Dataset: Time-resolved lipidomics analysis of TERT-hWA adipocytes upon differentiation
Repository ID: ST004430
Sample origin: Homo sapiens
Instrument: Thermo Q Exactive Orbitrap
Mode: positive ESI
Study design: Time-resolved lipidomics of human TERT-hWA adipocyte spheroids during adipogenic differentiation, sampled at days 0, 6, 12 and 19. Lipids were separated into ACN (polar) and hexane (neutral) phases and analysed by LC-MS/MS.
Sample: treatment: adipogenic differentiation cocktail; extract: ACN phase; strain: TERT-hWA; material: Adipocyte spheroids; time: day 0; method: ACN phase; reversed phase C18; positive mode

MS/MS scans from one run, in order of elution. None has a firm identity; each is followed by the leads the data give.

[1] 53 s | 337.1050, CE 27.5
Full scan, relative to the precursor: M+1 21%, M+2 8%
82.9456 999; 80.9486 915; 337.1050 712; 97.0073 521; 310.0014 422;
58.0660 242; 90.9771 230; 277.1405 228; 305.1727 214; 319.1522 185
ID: Ion formula C15H22KO6+; adduct and structure open. This ion alone may not settle the call.

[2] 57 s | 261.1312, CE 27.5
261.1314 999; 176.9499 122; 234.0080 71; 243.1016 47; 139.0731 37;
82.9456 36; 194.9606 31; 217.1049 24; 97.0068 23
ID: Ion formula probably C10H22NaO6+. This scan alone may not settle the call. The spectrum may be mixed.

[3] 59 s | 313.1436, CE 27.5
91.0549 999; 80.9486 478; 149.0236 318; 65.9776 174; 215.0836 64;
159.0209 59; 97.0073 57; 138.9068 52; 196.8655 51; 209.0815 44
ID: [M+H]+ of C19H20O4; a weak lead is Benzyl butyl phthalate, CCCCOC(=O)c1ccccc1C(=O)OCc1ccccc1 or something close to it. Class: Benzene and substituted derivatives. This scan alone may not settle the call. The spectrum may be mixed.
Structure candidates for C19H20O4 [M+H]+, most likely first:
- Benzyl butyl phthalate, CCCCOC(=O)c1ccccc1C(=O)OCc1ccccc1 (35%)
- none of these (65%)
Fragment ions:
- 209.0815 = C11H13O4+
- 149.0236 = C8H5O3+
- 91.0549 = C7H7+

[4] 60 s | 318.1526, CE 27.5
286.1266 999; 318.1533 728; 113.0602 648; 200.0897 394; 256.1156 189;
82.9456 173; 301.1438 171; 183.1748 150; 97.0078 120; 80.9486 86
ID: Neutral losses: CH4O to 286.1266. Fragments with one fitting formula: 113.0602 C6H9O2+. The spectrum may be mixed.

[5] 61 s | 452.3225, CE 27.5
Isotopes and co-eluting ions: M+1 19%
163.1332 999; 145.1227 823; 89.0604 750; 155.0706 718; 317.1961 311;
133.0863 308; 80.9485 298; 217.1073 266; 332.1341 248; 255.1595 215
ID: [M+NH4]+ of C22H42O8; probably Bis[2-(2-butoxyethoxy)ethyl] hexandioate, CCCCOCCOCCOC(=O)CCCCC(=O)OCCOCCOCCCC or a near isomer.
Structure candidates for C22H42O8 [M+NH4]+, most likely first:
- Bis[2-(2-butoxyethoxy)ethyl] hexandioate, CCCCOCCOCCOC(=O)CCCCC(=O)OCCOCCOCCCC (38%)
- none of these (62%)
Fragment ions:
- 217.1073 = C10H17O5+
- 163.1332 = C8H19O3+
- 155.0706 = C8H11O3+
- 145.1227 = C8H17O2+
- 133.0863 = C6H13O3+
- 89.0604 = C4H9O2+

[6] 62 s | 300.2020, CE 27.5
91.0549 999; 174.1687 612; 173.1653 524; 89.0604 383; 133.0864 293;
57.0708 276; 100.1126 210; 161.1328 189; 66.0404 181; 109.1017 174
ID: Ion formula C12H30NO7+; adduct and structure open. Class: Organooxygen compounds. This scan alone may not settle the call. The spectrum may be mixed.
Fragment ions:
- 133.0864 = C6H13O3+
- 109.1017 = C8H13+
- 91.0549 = C7H7+
- 89.0604 = C4H9O2+
- 57.0708 = C4H9+

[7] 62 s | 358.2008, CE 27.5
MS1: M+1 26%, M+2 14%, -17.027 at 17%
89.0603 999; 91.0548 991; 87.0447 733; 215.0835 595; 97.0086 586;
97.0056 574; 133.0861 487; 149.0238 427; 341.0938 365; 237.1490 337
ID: Ion formula probably C21H28NO4+. This scan alone may not settle the call.
Fragment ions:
- 237.1490 = C14H21O3+
- 149.0238 = C8H5O3+
- 91.0548 = C7H7+
- 87.0447 = C4H7O2+

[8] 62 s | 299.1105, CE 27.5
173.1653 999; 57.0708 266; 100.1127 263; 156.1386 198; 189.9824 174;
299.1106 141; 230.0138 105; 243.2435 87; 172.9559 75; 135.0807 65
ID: Ion formula C12H20NaO7+; adduct and structure open. This ion alone may not settle the call. Much of the strong signal is not assigned to this ion. The spectrum may be mixed.
